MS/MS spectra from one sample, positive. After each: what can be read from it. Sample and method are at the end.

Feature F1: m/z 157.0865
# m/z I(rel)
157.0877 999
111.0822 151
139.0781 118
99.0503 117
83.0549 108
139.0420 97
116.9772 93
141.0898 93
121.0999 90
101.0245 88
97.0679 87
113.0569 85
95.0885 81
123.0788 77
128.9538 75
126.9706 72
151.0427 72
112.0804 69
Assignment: Tentative composition C8H13O3+. Elutes at 0.8 min.

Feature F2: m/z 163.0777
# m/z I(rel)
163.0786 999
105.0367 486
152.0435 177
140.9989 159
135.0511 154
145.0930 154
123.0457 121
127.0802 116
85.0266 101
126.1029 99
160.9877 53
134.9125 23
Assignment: Tentative composition C10H11O2+. This scan alone may not settle the call. Much of the strong signal is not assigned to this ion. Elutes at 0.9 min.

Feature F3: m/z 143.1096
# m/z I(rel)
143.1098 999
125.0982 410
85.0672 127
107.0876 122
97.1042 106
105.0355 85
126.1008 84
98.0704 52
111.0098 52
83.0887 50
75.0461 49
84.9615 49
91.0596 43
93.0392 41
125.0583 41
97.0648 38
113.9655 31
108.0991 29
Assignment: Neutral losses: H2O to 125.0982, 2 H2O to 107.0876, CH2O2 to 97.1042, C2H4O2 to 83.0887. Fragments with one fitting formula: 85.0672 C5H9O+, 75.0461 C3H7O2+. Elutes at 0.9 min.

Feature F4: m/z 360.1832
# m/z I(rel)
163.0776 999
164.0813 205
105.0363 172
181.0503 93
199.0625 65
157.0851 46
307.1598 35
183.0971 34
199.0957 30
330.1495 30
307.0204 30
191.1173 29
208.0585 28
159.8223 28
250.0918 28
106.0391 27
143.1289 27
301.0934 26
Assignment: Tentative composition C20H26NO5+. This scan alone may not settle the call. (p = 0.89). Elutes at 0.9 min.
Assigned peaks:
m/z 163.0776 C10H11O2+
m/z 181.0503 C9H9O4+
m/z 199.0625 C9H11O5+

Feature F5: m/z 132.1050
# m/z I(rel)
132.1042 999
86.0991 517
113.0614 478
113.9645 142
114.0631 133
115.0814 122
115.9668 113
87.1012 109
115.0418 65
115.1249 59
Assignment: Neutral losses: CH2O2 to 86.0991. Elutes at 0.9 min.

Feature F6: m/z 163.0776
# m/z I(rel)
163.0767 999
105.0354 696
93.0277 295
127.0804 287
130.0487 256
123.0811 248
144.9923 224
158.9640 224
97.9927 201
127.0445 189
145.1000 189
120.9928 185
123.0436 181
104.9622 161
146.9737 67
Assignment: Tentative composition C10H11O2+. This scan alone may not settle the call. Elutes at 0.9 min.

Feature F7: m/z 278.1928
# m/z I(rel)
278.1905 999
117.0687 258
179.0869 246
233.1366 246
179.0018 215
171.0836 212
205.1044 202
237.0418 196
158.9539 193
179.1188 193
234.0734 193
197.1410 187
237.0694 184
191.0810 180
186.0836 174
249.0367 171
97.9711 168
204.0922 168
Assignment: Tentative composition C20H24N+. This scan alone may not settle the call. Much of the strong signal is not assigned to this ion. Elutes at 0.9 min.

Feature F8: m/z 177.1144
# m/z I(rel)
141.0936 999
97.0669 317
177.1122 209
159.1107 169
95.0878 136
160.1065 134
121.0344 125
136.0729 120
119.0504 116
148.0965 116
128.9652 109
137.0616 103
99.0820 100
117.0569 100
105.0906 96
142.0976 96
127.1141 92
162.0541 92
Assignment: Ion C8H17O4+, likely [M+H]+ of C8H16O4; structure open. This scan alone may not settle the call. (p = 0.92). Elutes at 1.0 min.
Chance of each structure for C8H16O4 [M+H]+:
CC(O)C1(O)CCC(O)OC1C (in silico) 7%
2,3-Dihydropyrenophorolic acid, CC(O)CCC(O)CCC(=O)O 4%
something else 89%
Assigned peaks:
m/z 95.0878 C7H11+ loss of CH6O4
m/z 97.0669 C6H9O+ loss of C2H8O3
m/z 99.0820 C6H11O+ loss of C2H6O3
m/z 105.0906 C5H13O2+ loss of C3H4O2
m/z 117.0569 C5H9O3+ loss of C3H8O
m/z 141.0936 C8H13O2+ loss of 2 H2O
m/z 177.1122 C8H17O4+ (precursor)

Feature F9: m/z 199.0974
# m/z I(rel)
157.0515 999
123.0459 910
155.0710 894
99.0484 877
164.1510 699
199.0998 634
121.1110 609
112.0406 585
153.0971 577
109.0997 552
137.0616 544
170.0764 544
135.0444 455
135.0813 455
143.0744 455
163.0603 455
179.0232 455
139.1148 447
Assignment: Tentative composition C10H15O4+. Much of the strong signal is not assigned to this ion. Elutes at 1.0 min.

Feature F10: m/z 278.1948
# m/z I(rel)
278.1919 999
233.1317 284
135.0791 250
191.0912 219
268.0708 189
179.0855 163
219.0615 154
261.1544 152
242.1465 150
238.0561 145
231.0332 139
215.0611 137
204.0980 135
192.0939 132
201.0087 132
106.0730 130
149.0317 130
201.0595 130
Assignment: Tentative composition C20H24N+. This scan alone may not settle the call. Much of the strong signal is not assigned to this ion. Elutes at 1.0 min.

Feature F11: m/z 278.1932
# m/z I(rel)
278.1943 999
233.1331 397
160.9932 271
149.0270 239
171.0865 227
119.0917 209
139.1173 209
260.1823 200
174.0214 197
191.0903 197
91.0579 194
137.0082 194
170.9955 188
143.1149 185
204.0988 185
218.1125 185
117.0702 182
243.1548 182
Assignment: Tentative composition C20H24N+. This scan alone may not settle the call. Much of the strong signal is not assigned to this ion. Elutes at 1.0 min.

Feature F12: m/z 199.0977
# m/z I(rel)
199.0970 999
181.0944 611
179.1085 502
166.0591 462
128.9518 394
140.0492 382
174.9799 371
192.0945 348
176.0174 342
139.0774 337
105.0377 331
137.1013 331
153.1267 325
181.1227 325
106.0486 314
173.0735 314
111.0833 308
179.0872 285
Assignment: Tentative composition C10H15O4+. This scan alone may not settle the call. Much of the strong signal is not assigned to this ion. Elutes at 1.0 min.

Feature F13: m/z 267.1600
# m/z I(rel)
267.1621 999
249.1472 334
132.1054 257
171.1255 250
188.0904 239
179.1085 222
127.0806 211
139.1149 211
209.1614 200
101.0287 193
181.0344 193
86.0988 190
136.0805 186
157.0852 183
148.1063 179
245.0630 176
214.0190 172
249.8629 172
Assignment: Tentative composition C15H23O4+. This scan alone may not settle the call. Much of the strong signal is not assigned to this ion. Elutes at 1.0 min.

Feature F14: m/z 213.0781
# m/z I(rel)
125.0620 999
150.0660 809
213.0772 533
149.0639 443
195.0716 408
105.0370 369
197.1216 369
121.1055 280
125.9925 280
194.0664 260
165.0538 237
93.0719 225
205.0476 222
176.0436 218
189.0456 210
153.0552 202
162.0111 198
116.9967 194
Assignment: Tentative composition C10H13O5+. Much of the strong signal is not assigned to this ion. Elutes at 1.0 min.

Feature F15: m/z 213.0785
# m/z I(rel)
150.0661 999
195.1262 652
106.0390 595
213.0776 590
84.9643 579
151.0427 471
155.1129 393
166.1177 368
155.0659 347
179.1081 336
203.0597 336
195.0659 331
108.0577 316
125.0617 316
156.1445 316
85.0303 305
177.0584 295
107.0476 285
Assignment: Tentative composition C10H13O5+. This scan alone may not settle the call. Much of the strong signal is not assigned to this ion. Elutes at 1.0 min.

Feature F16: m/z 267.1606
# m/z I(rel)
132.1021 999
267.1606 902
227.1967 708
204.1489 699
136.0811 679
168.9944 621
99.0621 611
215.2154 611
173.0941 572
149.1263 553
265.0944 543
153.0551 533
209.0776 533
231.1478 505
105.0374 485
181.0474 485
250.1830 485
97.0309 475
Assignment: Tentative composition C15H23O4+. This scan alone may not settle the call. Much of the strong signal is not assigned to this ion. Elutes at 1.1 min.

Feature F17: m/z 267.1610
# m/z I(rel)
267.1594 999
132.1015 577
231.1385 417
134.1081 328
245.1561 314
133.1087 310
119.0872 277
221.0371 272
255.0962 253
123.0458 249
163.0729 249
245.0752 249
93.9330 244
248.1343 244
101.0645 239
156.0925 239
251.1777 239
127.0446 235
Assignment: Tentative composition C15H23O4+. Much of the strong signal is not assigned to this ion. Elutes at 1.1 min.

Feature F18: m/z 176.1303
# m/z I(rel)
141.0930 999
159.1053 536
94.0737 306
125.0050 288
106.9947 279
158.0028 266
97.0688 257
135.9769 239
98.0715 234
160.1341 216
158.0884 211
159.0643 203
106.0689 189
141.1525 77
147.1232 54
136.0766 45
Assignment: Tentative composition C8H18NO3+. Elutes at 1.1 min.

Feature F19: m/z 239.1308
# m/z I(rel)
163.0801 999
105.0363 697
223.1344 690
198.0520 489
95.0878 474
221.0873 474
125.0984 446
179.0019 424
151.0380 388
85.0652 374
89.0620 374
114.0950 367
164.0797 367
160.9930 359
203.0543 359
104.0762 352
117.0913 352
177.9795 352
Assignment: Tentative composition C13H19O4+. This scan alone may not settle the call. Much of the strong signal is not assigned to this ion. Elutes at 1.1 min.

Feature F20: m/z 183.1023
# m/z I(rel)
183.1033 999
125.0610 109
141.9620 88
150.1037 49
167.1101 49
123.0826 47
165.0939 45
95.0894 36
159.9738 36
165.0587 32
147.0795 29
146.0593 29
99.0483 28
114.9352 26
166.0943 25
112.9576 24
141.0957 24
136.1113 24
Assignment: Ion formula C10H15O3+; adduct and structure open. Elutes at 1.1 min.

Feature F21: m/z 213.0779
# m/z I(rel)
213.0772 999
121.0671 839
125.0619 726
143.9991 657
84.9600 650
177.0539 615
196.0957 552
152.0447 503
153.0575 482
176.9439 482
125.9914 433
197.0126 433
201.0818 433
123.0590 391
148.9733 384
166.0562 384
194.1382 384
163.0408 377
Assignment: Tentative composition C10H13O5+. Much of the strong signal is not assigned to this ion. Elutes at 1.1 min.

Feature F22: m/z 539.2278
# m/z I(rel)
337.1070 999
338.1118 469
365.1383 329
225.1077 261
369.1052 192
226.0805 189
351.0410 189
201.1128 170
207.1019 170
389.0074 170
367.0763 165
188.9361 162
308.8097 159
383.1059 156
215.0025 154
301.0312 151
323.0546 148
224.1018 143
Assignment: Not annotated. Elutes at 1.2 min.

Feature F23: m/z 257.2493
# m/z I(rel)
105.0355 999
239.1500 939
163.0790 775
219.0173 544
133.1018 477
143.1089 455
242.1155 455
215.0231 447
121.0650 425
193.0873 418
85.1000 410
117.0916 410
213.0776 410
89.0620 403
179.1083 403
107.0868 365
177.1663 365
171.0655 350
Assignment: Tentative composition C16H33O2+. Much of the strong signal is not assigned to this ion. Elutes at 1.2 min.

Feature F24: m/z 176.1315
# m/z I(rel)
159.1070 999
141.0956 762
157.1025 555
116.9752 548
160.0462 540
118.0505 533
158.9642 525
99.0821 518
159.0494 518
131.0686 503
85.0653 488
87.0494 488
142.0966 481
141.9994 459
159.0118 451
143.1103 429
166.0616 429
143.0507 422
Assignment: Neutral losses: H2O + NH3 to 141.0956. Elutes at 1.2 min.

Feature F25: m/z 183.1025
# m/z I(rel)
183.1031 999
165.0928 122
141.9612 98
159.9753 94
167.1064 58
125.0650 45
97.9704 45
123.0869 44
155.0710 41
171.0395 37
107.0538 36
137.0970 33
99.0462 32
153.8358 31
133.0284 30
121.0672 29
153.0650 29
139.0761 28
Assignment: Ion formula C10H15O3+; adduct and structure open. Elutes at 1.2 min.

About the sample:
Organism: Homo sapiens
Acquired on: maXis
Preparation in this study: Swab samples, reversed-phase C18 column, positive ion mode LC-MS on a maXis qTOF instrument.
Method: C18 column, positive mode, maXis
Material: skin swab, navel
Title: Surferbiome Morocco
